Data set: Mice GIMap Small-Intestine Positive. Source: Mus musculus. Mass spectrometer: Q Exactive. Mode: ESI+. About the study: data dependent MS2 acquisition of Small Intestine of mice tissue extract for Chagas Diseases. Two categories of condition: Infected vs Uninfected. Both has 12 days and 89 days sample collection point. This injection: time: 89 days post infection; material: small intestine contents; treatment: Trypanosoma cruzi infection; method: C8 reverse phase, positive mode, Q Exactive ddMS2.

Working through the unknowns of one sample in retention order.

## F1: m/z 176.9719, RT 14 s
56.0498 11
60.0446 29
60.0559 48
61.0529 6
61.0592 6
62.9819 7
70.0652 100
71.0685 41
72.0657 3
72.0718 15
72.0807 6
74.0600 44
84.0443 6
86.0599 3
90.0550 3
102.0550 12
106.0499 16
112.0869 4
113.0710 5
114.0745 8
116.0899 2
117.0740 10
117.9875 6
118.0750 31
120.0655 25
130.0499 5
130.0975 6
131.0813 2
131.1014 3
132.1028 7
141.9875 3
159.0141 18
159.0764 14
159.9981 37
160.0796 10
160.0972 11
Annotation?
Unknown.

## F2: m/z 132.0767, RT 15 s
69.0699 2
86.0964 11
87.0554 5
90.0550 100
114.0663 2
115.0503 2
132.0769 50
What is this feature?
[M+H]+ of C4H9N3O2, probably Creatine, CN(CC(=O)O)C(=N)N.
Candidates for C4H9N3O2 [M+H]+, with the chance of each: Creatine, CN(CC(=O)O)C(=N)N 0.89; something else 0.11
Assigned peaks: m/z 87.0554 C3H7N2O+ loss of CH3NO; m/z 90.0550 C3H8NO2+ loss of CH2N2; m/z 132.0769 precursor

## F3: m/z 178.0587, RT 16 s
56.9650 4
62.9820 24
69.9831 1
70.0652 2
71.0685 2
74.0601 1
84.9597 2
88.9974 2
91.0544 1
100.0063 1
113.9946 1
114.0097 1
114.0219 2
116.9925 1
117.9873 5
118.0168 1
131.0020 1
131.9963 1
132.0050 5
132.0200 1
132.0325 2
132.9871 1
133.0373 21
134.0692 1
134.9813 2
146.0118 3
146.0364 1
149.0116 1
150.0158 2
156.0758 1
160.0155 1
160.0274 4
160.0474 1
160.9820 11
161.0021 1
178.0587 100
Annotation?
The ion is C6H9N3NaO2+.

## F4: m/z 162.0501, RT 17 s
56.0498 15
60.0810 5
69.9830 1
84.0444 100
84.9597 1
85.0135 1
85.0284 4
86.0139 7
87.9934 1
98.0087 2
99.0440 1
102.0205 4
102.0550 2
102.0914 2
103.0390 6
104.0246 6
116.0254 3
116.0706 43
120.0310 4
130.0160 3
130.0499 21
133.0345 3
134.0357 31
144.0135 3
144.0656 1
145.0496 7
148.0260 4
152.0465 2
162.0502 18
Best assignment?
By mass alone: 84.0444 C4H6NO+. Possible markers: 84.0444 (glutamate or glutamine fragment).

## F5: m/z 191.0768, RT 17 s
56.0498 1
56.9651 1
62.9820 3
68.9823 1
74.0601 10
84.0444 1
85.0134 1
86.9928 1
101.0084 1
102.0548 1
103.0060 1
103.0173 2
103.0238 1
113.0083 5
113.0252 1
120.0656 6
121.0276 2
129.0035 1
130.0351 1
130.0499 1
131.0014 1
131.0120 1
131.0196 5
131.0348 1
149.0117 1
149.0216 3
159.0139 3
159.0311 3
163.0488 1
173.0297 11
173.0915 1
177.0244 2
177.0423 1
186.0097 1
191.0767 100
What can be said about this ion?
By mass alone: 120.0656 C4H10NO3+.

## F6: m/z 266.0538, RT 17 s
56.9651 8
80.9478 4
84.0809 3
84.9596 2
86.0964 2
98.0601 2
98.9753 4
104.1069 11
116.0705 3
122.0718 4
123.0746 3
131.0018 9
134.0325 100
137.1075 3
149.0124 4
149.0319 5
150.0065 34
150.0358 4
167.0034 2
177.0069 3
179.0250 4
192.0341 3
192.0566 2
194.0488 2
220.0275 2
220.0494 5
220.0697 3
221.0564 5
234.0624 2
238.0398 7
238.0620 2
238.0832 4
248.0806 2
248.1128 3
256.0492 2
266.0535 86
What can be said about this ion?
[M+K]+ of C9H13N3O4; best candidate, uncertain: Deoxycytidine, N=c1ccn(C2CC(O)C(CO)O2)c(O)n1.
Candidates for C9H13N3O4 [M+K]+, with the chance of each: Deoxycytidine, N=c1ccn(C2CC(O)C(CO)O2)c(O)n1 0.61; something else 0.39
Assigned peaks: m/z 150.0065 C4H5KN3O+ loss of C5H8O3; m/z 266.0535 precursor

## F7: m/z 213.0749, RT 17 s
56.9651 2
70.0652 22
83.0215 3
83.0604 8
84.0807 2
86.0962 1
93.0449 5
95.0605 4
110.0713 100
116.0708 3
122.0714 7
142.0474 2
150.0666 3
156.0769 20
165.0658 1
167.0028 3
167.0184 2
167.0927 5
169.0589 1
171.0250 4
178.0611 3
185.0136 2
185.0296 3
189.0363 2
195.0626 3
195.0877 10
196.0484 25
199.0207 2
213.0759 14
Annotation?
[M+K]+ of C6H14N4O2; a weak lead is Arginine, NC(N)=NCCCC(N)C(=O)O or something close to it. Class: Carboxylic acids and derivatives.
Candidates for C6H14N4O2 [M+K]+, with the chance of each: Arginine, NC(N)=NCCCC(N)C(=O)O 0.33; something else 0.67
Assigned peaks: m/z 70.0652 C4H8N+ loss of C2H6KN3O2; m/z 83.0604 C4H7N2+ loss of C2H7KN2O2; m/z 93.0449 C5H5N2+ loss of CH9KN2O2; m/z 95.0605 C5H7N2+ loss of CH7KN2O2; m/z 110.0713 C5H8N3+ loss of CH6KNO2; m/z 122.0714 C6H8N3+ loss of H6KNO2; m/z 156.0769 C6H10N3O2+ loss of H4KN; m/z 196.0484 C6H11KN3O2+ loss of NH3; m/z 213.0759 precursor

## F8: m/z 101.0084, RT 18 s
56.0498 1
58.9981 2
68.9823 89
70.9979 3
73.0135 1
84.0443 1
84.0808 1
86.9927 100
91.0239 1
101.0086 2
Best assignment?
Probably not a sample metabolite as such: magnesium adduct ion, MgC2H5O3+.

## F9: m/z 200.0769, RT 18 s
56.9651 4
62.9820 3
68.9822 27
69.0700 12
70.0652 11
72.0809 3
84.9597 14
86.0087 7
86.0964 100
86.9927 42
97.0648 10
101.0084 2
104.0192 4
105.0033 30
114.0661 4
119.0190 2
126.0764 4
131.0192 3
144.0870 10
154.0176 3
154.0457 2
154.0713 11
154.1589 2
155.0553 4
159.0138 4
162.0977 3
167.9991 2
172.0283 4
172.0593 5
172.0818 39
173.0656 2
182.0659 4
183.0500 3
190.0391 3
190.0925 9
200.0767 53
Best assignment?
Tentative composition C6H10N5O3+. May be an in-source fragment. Some main peaks are unassigned, so the spectrum may be mixed.

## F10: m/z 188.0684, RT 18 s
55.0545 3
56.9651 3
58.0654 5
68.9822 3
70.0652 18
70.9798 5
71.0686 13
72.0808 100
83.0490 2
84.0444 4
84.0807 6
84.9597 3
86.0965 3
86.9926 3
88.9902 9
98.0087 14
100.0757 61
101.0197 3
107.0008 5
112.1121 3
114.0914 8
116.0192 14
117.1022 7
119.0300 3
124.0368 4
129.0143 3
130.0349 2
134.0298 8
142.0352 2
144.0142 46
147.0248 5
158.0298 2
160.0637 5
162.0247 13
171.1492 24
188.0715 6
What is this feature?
Tentative composition C9H11NNaO2+. This ion alone may not settle the call.

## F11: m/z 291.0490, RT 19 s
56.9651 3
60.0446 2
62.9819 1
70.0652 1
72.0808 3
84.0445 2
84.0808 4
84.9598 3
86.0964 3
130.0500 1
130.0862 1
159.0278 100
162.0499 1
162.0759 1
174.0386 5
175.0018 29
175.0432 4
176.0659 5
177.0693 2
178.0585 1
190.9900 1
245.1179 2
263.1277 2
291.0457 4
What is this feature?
Candidate ion formulas, none certain: C8H12N4O6P+ (70% of fragment height).

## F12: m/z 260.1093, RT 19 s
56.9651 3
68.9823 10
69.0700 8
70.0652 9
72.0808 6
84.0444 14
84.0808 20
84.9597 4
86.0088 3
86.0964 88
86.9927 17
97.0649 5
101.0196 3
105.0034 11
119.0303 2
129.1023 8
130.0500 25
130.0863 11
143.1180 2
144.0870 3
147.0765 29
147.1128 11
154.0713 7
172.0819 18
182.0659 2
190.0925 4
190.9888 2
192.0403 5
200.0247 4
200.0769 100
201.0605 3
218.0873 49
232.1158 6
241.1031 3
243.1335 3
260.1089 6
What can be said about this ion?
By mass alone: 130.0863 C6H12NO2+, 97.0649 C6H9O+, 86.0964 C5H12N+, 84.0808 C5H10N+, 84.0444 C4H6NO+, 72.0808 C4H10N+, 70.0652 C4H8N+, 69.0700 C5H9+. Possible markers: 86.0964 (leucine or isoleucine immonium), 84.0808 (lysine or pipecolate immonium).

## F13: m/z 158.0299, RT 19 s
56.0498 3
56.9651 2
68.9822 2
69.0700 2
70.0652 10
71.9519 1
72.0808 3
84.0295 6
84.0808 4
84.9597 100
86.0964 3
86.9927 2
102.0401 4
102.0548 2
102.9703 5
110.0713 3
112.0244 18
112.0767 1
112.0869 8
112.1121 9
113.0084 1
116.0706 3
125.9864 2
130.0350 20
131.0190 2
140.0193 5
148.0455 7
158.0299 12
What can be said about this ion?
Neutral losses: CO to 130.0350, CH2O2 to 112.0244.

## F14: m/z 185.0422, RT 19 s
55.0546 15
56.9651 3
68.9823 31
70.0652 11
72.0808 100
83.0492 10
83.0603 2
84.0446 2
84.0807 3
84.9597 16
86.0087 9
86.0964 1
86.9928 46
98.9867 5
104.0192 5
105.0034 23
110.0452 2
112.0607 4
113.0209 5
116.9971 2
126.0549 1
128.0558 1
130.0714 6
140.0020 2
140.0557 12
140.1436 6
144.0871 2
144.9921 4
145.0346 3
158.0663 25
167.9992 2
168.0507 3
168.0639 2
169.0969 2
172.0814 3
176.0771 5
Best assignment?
By mass alone: 83.0492 C5H7O+, 55.0546 C4H7+.

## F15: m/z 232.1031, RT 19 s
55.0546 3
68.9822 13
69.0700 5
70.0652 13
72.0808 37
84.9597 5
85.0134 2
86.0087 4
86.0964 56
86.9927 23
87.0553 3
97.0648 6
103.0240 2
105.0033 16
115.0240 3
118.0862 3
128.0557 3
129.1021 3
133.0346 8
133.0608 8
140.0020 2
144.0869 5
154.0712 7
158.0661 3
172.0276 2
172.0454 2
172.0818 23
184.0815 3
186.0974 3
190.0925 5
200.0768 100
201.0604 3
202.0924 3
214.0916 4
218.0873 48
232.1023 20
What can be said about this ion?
Neutral losses: CH4O to 200.0768, C2H4O2 to 172.0818.
